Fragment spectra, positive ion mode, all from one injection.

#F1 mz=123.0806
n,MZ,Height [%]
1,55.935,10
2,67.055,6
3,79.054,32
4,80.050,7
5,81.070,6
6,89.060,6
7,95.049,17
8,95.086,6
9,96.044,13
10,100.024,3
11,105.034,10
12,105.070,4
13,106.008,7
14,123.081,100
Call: Likely formula C8H10O ([M+H]+, ion C8H11O+). It comes off at 0.0 min.
Fragment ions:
  67.055 = C5H7+ loss of C3H4O
  79.054 = C6H7+ loss of C2H4O
  81.070 = C6H9+ loss of C2H2O
  95.049 = C6H7O+ loss of C2H4
  95.086 = C7H11+ loss of CO
  105.070 = C8H9+ loss of H2O
  123.081 = precursor
Ranked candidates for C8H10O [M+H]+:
  2-Phenylethanol, OCCc1ccccc1, p=0.12
  1-Phenylethanol, CC(O)c1ccccc1, p=0.05
  2-Ethylphenol, CCc1ccccc1O, p=0.05
  something else, p=0.78

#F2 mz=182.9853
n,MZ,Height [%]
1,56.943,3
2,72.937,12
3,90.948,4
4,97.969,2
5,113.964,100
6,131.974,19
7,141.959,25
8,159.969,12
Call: Likely inorganic or metal-containing ion. It comes off at 0.1 min.

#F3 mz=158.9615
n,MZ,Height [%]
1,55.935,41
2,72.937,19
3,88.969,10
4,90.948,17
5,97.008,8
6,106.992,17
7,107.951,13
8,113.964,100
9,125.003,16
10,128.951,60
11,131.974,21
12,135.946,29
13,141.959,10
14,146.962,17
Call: Likely inorganic or metal-containing ion. It comes off at 0.1 min.

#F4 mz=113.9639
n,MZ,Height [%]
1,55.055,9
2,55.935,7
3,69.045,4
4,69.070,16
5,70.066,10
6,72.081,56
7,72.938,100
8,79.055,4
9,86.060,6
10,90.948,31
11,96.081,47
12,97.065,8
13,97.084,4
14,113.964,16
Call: Probably not a sample metabolite as such: iron adduct ion, FeC2H4NO+. A better scan would help confirm this. It comes off at 0.1 min.

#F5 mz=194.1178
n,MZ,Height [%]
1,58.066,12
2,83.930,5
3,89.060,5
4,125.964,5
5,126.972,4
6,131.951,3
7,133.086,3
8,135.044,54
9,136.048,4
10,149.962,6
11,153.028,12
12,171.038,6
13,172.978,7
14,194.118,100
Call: Likely formula C11H15NO2 ([M+H]+, ion C11H16NO2+). It comes off at 0.1 min.
Fragment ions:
  58.066 = C3H8N+
  135.044 = C8H7O2+ loss of C3H9N
  194.118 = precursor

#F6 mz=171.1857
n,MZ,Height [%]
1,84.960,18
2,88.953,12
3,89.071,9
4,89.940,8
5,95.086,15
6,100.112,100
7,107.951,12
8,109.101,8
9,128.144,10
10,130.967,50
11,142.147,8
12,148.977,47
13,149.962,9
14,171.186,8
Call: Likely formula C10H22N2 ([M+H]+, ion C10H23N2+). Some main peaks are unassigned, so the spectrum may be mixed. It comes off at 0.1 min.

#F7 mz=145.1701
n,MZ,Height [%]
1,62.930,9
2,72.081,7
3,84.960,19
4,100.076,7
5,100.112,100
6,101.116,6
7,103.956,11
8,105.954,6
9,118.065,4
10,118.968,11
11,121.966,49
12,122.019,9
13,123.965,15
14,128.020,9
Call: Likely formula C8H20N2 ([M+H]+, ion C8H21N2+). Some main peaks are unassigned, so the spectrum may be mixed. It comes off at 0.1 min.

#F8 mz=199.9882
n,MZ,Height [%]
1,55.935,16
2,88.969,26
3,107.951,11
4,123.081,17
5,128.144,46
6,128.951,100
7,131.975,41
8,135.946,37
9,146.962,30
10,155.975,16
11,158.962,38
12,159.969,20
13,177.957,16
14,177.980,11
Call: Likely inorganic or metal-containing ion. It comes off at 0.1 min.

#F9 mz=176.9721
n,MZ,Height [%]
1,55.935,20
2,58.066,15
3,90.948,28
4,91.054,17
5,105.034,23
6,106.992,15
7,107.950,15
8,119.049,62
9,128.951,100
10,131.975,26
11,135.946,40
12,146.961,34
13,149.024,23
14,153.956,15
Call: Probably not a sample metabolite as such: iron adduct ion, FeC3H7NO4+. It comes off at 0.1 min.

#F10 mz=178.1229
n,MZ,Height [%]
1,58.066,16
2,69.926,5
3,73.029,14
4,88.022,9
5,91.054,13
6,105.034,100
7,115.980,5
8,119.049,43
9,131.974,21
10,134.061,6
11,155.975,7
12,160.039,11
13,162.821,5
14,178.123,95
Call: Ion formula probably C11H16NO+. May be an in-source fragment. It comes off at 0.1 min.
Fragment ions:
  58.066 = C3H8N+
  91.054 = C7H7+ loss of C4H9NO
  105.034 = C7H5O+ loss of C4H11N
  119.049 = C8H7O+ loss of C3H9N
  134.061 = C8H8NO+ loss of C3H8
  178.123 = precursor

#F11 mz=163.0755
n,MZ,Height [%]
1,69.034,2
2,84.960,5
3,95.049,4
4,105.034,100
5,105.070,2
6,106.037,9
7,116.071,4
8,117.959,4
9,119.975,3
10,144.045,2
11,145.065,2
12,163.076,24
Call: Tentatively Benzoylacetone, CC(=O)CC(=O)c1ccccc1 or a related isomer (C10H10O2, [M+H]+). It comes off at 0.1 min.
Fragment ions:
  95.049 = C6H7O+ loss of C4H4O
  105.034 = C7H5O+ loss of C3H6O
  163.076 = precursor
Ranked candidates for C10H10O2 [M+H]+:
  Benzoylacetone, CC(=O)CC(=O)c1ccccc1, p=0.44
  something else, p=0.56

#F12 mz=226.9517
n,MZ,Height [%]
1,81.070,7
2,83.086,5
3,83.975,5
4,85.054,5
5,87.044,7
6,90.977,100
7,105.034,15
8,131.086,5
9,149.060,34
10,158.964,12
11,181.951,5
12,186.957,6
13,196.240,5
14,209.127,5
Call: Probably not a sample metabolite as such: salt cluster ion, C3HO4F3Na3+. It comes off at 0.1 min.

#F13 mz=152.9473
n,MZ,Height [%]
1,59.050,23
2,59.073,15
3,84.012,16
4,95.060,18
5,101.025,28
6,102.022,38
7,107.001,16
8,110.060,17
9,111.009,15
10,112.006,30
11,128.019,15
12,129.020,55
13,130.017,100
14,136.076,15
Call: Formula: undetermined. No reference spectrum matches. It comes off at 0.2 min.

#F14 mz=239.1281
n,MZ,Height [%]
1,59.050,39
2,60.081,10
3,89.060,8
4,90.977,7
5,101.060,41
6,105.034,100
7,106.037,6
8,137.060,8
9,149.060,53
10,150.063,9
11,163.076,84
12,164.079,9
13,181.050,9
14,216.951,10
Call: Likely formula C13H18O4 ([M+H]+, ion C13H19O4+). It comes off at 0.2 min.
Fragment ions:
  59.050 = C3H7O+
  89.060 = C4H9O2+
  101.060 = C5H9O2+
  105.034 = C7H5O+
  137.060 = C8H9O2+
  149.060 = C9H9O2+ loss of C4H10O2
  163.076 = C10H11O2+ loss of C3H8O2
  181.050 = C9H9O4+ loss of C4H10

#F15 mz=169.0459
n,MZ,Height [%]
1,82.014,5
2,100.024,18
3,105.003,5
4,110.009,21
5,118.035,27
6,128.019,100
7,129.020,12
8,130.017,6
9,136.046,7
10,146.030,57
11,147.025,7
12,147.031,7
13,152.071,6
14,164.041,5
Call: Probably not a sample metabolite as such: magnesium adduct ion, MgC5H9N2O3+. A better scan would help confirm this. It comes off at 0.2 min.

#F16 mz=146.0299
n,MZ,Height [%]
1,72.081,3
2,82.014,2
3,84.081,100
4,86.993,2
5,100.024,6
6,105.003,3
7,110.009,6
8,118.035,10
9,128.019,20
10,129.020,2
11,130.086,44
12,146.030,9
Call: Probably not a sample metabolite as such: magnesium adduct ion, MgC3H8NO4+. It comes off at 0.2 min.

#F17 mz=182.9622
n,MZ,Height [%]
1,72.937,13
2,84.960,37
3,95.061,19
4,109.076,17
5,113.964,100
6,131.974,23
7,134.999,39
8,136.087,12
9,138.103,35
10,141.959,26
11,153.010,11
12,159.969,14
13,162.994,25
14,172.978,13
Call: Formula: undetermined. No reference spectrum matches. It comes off at 0.2 min.

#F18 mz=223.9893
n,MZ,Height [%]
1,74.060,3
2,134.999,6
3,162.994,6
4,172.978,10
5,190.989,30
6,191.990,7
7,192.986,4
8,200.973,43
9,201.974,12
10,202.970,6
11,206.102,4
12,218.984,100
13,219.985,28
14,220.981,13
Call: Likely metal adduct ion. It comes off at 0.2 min.

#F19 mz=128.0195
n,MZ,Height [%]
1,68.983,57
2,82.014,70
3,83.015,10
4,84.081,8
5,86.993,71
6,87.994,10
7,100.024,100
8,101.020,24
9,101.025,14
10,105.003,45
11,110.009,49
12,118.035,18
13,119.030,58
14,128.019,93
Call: Probably not a sample metabolite as such: magnesium adduct ion, MgC3H6NO3+. It comes off at 0.2 min.

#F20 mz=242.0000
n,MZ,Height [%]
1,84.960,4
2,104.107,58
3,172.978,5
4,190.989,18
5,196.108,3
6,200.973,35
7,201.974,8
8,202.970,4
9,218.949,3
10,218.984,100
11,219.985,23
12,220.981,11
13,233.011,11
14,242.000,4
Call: Likely inorganic or metal-containing ion. It comes off at 0.2 min.

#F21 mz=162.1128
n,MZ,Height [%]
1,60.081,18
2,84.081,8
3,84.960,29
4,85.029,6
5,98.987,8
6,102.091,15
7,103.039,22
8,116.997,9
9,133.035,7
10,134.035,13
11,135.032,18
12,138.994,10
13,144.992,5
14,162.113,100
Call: Ion formula probably C7H16NO3+. It comes off at 0.2 min.

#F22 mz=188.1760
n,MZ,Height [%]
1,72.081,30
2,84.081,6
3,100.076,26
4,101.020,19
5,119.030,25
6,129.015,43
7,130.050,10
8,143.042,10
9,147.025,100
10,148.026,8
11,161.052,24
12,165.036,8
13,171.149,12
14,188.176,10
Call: [M+H]+ of C9H21N3O; best candidate, uncertain: N1-Acetylspermidine, CC(=O)NCCCNCCCCN. Some main peaks are unassigned, so the spectrum may be mixed. It comes off at 0.2 min.

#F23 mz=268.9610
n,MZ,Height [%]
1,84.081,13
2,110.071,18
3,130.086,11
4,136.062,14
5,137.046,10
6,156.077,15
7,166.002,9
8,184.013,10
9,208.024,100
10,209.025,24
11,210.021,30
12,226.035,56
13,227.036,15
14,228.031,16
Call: Formula: undetermined. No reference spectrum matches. It comes off at 0.2 min.

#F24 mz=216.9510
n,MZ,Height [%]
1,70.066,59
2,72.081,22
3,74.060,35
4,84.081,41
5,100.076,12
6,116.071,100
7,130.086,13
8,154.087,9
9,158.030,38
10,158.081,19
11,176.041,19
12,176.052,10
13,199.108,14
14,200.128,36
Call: Likely inorganic or metal-containing ion. A better scan would help confirm this. It comes off at 0.3 min.

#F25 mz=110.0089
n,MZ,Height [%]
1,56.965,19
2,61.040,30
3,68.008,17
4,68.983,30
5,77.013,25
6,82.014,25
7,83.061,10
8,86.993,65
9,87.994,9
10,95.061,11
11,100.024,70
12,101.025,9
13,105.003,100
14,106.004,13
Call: Probably not a sample metabolite as such: magnesium adduct ion, MgC3H4NO2+. It comes off at 0.3 min.

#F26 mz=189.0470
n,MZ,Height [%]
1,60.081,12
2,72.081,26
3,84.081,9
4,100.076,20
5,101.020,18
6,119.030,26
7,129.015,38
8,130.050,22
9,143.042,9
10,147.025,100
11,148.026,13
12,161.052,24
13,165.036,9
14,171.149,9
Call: Probably not a sample metabolite as such: magnesium adduct ion, MgC3H9N4O4+. A better scan would help confirm this. It comes off at 0.3 min.

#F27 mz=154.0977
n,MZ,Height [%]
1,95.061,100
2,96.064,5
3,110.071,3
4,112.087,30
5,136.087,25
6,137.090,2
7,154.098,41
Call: [M+H]+ of C7H11N3O, probably N-Acetylhistamine, CC(=O)NCCc1c[nH]cn1. It comes off at 0.3 min.
Fragment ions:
  95.061 = C5H7N2+ loss of C2H5NO
  112.087 = C5H10N3+ loss of C2H2O
  136.087 = C7H10N3+ loss of H2O
  154.098 = precursor
Ranked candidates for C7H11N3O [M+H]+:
  N-Acetylhistamine, CC(=O)NCCc1c[nH]cn1, p=0.88
  something else, p=0.12

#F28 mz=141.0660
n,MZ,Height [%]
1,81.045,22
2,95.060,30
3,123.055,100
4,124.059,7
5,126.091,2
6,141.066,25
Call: [M+H]+ of C6H8N2O2; best candidate, uncertain: imidazole propionate, O=C(O)CCc1c[nH]cn1. Class: Azoles. It comes off at 0.3 min.
Fragment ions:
  81.045 = C4H5N2+ loss of C2H4O2
  95.060 = C5H7N2+ loss of CH2O2
  123.055 = C6H7N2O+ loss of H2O
  141.066 = precursor
Ranked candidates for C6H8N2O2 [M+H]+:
  imidazole propionate, O=C(O)CCc1c[nH]cn1, p=0.53
  2-(1,2-dihydropyrazin-2-yl)acetic acid, O=C(O)CC1C=NC=CN1, p=0.05
  something else, p=0.42

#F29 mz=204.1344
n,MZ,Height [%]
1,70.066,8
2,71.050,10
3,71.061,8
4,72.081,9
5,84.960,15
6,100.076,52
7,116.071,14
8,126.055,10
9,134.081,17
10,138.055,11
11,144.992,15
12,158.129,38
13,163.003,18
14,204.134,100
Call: Ion formula probably C8H18N3O3+. It comes off at 0.3 min.
Fragment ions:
  70.066 = C4H8N+
  71.050 = C4H7O+
  71.061 = C3H7N2+
  72.081 = C4H10N+
  100.076 = C5H10NO+
  116.071 = C5H10NO2+ loss of C3H8N2O
  126.055 = C6H8NO2+ loss of C2H10N2O
  134.081 = C5H12NO3+ loss of C3H6N2
  158.129 = C7H16N3O+ loss of CH2O2
  204.134 = precursor

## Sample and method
Source: Mus musculus
Acquired on: Q Exactive
Study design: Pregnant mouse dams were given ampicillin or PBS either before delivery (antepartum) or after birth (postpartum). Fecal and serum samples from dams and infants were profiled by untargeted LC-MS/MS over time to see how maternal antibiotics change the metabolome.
Method: C18 positive mode DDA Q Exactive
Material: feces
Study: Maternal Infant Mouse Antibiotics
MassIVE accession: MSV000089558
